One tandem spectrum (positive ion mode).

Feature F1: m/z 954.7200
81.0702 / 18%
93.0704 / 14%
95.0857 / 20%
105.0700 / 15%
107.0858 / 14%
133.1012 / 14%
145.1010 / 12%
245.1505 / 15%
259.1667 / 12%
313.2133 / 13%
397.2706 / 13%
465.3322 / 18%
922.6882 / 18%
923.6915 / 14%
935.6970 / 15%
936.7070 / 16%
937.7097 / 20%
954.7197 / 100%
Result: Low-mass fragments fit 105.0700 C8H9+, 95.0857 C7H11+, 81.0702 C6H9+. RT = 521 s

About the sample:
Organism: Euphorbiaceae
Acquired on: Q-Exactive Plus
Preparation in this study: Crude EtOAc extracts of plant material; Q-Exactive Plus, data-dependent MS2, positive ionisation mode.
Material: plant crude extract
Extract: ethyl acetate
Setting: New Caledonia
Method: Q-Exactive Plus, ddMS2, positive mode
Data set: New Caledonian Euphorbiaceae part1
